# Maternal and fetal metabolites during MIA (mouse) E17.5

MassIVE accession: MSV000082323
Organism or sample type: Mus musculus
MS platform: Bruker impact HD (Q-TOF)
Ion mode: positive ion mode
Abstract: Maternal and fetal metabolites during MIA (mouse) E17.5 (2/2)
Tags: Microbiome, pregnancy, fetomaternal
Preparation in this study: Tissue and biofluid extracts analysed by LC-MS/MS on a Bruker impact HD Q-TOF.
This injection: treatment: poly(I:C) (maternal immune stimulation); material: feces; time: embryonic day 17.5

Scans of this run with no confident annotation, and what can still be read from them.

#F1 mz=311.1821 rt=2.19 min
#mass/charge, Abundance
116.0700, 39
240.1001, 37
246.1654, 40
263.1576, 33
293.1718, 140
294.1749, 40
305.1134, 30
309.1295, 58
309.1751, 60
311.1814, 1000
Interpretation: Mass differences fit H2O to 293.1718. Fragments with one fitting formula: 116.0700 C5H10NO2+. No formula scored well. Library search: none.

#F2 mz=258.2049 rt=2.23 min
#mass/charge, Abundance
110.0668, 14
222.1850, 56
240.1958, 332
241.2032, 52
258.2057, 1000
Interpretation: Ion formula C14H28NO3+; adduct and structure open. A better scan would help confirm this. Confidence 0.91.
Peak assignments: 222.1850 C14H24NO+ (2 H2O lost); 240.1958 C14H26NO2+ (H2O lost); 258.2057 precursor

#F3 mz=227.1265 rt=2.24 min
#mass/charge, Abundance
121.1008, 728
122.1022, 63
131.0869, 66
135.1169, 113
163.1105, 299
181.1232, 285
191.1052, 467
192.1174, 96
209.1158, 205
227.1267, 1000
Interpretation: Ion formula C12H19O4+; adduct and structure open. A better scan would help confirm this. Confidence 0.96.
Peak assignments: 121.1008 C9H13+; 135.1169 C10H15+ (C2H4O4 lost); 163.1105 C11H15O+ (CH2O2 + H2O lost); 191.1052 C12H15O2+ (2 H2O lost); 209.1158 C12H17O3+ (H2O lost); 227.1267 precursor

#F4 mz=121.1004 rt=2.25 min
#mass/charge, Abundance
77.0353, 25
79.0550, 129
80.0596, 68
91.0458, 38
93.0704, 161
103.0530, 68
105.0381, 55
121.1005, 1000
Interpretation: Ion formula C9H13+; adduct and structure open. Possibly formed in the source.

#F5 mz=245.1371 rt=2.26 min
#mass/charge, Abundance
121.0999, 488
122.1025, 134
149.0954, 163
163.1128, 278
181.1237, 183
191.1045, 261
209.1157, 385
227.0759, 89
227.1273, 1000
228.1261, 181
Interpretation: Tentative composition C12H21O5+. Another ion of the same compound would help confirm this. Confidence 0.89.
Peak assignments: 121.0999 C9H13+; 149.0954 C10H13O+ (C2H8O4 lost); 191.1045 C12H15O2+ (3 H2O lost); 209.1157 C12H17O3+ (2 H2O lost); 227.1273 C12H19O4+ (H2O lost)

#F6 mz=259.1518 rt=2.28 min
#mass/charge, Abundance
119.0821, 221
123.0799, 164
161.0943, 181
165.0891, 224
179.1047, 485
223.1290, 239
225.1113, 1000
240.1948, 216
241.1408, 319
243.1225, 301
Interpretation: Mass differences fit H2O to 241.1408. Candidate ion formulas, none certain: C13H23O5+ 0.75. If right, neutral C13H22O5, [M+H]+. Under C13H23O5+: assigned ions: 243.1225 C12H19O5+, 241.1408 C13H21O4+, 225.1113 C12H17O4+, 179.1047 C11H15O2+, 165.0891 C10H13O2+, 161.0943 C11H13O+, 123.0799 C8H11O+. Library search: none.

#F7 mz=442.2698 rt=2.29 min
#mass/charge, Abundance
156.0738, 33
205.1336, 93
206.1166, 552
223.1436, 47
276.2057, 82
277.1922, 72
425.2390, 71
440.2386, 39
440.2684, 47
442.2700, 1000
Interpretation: Tentative composition C25H36N3O4+. Confidence 0.87.
Peak assignments: 205.1336 C12H17N2O+; 206.1166 C12H16NO2+; 223.1436 C12H19N2O2+; 276.2057 C16H26N3O+; 277.1922 C21H25+; 425.2390 C25H33N2O4+ (NH3 lost); 442.2700 precursor

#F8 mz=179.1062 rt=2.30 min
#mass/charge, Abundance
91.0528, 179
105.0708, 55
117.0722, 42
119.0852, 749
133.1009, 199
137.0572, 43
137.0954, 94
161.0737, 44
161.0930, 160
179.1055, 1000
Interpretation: C11H15O2+; most likely C11H14O2 as [M+H]+. No structure assigned. A better scan would help confirm this. Confidence 0.76.
Peak assignments: 91.0528 C7H7+ (C4H8O2 lost); 119.0852 C9H11+ (C2H4O2 lost); 133.1009 C10H13+ (CH2O2 lost); 137.0954 C9H13O+ (C2H2O lost); 179.1055 precursor

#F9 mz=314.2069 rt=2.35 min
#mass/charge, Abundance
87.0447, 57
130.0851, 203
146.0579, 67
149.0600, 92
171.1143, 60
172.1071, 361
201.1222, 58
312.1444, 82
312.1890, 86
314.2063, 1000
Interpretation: No formula scored well. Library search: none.

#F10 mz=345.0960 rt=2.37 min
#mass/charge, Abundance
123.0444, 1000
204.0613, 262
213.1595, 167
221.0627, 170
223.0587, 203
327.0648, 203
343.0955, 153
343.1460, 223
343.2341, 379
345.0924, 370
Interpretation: Tentative composition C18H17O7+.

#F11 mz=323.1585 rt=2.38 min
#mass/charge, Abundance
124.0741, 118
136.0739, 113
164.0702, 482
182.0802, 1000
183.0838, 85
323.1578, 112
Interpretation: Tentative composition C16H23N2O5+. Confidence 0.51.
Peak assignments: 124.0741 C7H10NO+; 136.0739 C8H10NO+; 164.0702 C9H10NO2+; 182.0802 C9H12NO3+; 323.1578 precursor

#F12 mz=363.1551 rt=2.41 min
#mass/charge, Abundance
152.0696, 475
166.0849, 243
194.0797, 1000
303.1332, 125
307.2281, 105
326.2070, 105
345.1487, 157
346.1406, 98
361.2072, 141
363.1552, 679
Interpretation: Mass differences fit C2H4O2 to 303.1332. No formula scored well. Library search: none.

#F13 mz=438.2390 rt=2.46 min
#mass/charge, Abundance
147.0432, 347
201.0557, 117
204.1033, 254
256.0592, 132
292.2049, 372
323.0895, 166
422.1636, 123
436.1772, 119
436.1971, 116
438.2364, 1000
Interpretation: [M+H]+ of C25H31N3O4; best candidate, uncertain: Dicoumaroyl Spermidine, O=C(C=Cc1ccc(O)cc1)NCCCCNCCCNC(=O)C=Cc1ccc(O)cc1. Confidence 0.52.
Peak assignments: 147.0432 C9H7O2+; 256.0592 C14H10NO4+; 292.2049 C21H26N+; 438.2364 precursor
Possible structures for C25H31N3O4 [M+H]+ (probability): Dicoumaroyl Spermidine, O=C(C=Cc1ccc(O)cc1)NCCCCNCCCNC(=O)C=Cc1ccc(O)cc1, p=52%; none of these, p=48%

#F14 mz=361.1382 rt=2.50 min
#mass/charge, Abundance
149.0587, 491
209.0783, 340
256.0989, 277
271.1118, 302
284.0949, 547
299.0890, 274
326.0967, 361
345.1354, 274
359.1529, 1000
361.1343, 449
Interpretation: Tentative composition C18H21N2O6+. A better scan would help confirm this.

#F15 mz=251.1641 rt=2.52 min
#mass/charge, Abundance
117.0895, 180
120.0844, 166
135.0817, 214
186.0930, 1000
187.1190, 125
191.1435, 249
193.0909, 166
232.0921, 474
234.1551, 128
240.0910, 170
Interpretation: Tentative composition C15H23O3+. Much of the strong signal is not assigned to this ion.

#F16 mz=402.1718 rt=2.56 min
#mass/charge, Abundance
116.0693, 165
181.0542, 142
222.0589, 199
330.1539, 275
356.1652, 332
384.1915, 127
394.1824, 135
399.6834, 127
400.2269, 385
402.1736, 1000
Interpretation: Mass differences fit CH2O2 to 356.1652. Fragments with one fitting formula: 116.0693 C5H10NO2+. No formula scored well. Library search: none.

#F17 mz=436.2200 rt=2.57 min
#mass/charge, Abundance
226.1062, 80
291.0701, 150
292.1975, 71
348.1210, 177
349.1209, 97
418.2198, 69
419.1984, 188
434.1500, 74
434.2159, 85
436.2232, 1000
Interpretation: Tentative composition C25H30N3O4+. A better scan would help confirm this.

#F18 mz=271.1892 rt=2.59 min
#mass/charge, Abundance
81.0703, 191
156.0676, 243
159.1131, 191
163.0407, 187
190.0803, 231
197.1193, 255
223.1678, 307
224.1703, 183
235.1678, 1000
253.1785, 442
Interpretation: C15H27O4+; most likely C15H26O4 as [M+H]+. No structure assigned.

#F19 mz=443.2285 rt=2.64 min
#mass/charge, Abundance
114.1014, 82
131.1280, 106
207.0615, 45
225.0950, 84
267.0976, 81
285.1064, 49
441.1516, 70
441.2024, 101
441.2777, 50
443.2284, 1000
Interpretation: Fragments with one fitting formula: 131.1280 C5H15N4+, 114.1014 C5H12N3+. No formula scored well. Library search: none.

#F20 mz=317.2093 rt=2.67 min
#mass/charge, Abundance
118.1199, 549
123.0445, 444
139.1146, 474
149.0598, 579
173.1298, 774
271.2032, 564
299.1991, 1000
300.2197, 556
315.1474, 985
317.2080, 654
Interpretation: Ion formula C20H29O3+; adduct and structure open. Much of the strong signal is not assigned to this ion.

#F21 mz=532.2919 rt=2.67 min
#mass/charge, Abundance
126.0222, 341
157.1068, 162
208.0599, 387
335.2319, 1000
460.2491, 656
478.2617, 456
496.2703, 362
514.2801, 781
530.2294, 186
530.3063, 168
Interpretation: C26H46NO8S+; most likely C26H45NO8S as [M+H]+. No structure assigned. Likely class: Steroids and steroid derivatives. Confidence 0.95.
Peak assignments: 126.0222 C2H8NO3S+; 208.0599 C10H10NO4+; 460.2491 C26H38NO4S+ (H8O4 lost); 478.2617 C26H40NO5S+ (3 H2O lost); 496.2703 C26H42NO6S+ (2 H2O lost); 514.2801 C26H44NO7S+ (H2O lost)
Possible structures for C26H45NO8S [M+H]+ (probability): CC(CCC(=O)NCCS(=O)(=O)O)C1CCC2C3C(O)CC4C(O)C(O)CCC4(C)C3CC(O)C12C, p=19%; CCC12CCC(O)CC1C(O)C(O)C1C3CCC(C(C)CCC(=O)NCCS(=O)(=O)O)C3C(O)CC12, p=4%; CC(CCC(=O)NCCS(=O)(=O)O)C1C(O)CC2C3C(O)CC4CC(O)CCC4(C)C3CC(O)C21C (in silico), p=3%; none of these, p=74%

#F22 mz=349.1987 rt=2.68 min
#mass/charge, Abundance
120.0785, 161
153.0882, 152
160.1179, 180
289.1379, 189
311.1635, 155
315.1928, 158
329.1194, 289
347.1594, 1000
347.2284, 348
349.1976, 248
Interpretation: No formula scored well. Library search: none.

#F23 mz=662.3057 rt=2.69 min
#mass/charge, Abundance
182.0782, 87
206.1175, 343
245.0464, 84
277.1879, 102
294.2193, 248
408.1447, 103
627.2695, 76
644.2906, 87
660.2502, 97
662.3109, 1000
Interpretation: Mass differences fit H2O to 644.2906, H2O + NH3 to 627.2695. No formula scored well. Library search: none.

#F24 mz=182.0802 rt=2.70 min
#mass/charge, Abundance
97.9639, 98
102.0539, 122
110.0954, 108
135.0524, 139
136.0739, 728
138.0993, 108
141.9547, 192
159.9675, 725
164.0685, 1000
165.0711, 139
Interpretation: Tentative composition C9H12NO3+. Possibly formed in the source.

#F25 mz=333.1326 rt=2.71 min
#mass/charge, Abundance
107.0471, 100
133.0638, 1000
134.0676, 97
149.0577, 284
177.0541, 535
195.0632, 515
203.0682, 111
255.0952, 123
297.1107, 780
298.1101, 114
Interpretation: C18H21O6+; most likely C18H20O6 as [M+H]+. No structure assigned. Confidence 0.76.
Peak assignments: 133.0638 C9H9O+; 177.0541 C10H9O3+; 195.0632 C10H11O4+; 203.0682 C12H11O3+; 297.1107 C18H17O4+ (2 H2O lost)

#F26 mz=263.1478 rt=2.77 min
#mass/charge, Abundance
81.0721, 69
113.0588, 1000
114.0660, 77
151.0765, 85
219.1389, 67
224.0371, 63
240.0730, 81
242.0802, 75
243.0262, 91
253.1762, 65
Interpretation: No formula scored well. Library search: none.

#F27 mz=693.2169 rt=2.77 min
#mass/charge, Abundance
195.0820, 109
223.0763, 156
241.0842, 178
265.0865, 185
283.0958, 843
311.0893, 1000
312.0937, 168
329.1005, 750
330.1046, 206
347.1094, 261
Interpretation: Tentative composition C36H37O14+. Another ion of the same compound would help confirm this. Confidence 0.76.
Peak assignments: 241.0842 C15H13O3+; 283.0958 C17H15O4+; 311.0893 C18H15O5+; 329.1005 C18H17O6+; 347.1094 C18H19O7+

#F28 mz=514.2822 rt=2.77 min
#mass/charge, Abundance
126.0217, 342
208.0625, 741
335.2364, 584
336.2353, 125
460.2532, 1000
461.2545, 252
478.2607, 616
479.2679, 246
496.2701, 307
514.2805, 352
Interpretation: C26H44NO7S+; most likely C26H43NO7S as [M+H]+. No structure assigned. Likely class: Steroids and steroid derivatives. Confidence 0.84.
Peak assignments: 126.0217 C2H8NO3S+; 208.0625 C7H14NO4S+; 478.2607 C26H40NO5S+ (2 H2O lost); 479.2679 C26H41NO5S+•; 496.2701 C26H42NO6S+ (H2O lost)

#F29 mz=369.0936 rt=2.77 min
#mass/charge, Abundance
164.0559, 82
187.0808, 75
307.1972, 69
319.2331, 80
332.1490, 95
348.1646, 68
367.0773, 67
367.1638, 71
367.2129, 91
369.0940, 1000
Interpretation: Ion formula C18H18NaO7+; adduct and structure open. Another ion of the same compound would help confirm this.

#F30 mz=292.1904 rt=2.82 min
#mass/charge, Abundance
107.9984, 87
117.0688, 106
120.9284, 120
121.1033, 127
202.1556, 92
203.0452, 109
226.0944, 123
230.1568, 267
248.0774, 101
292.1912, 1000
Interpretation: Tentative composition C17H26NO3+.
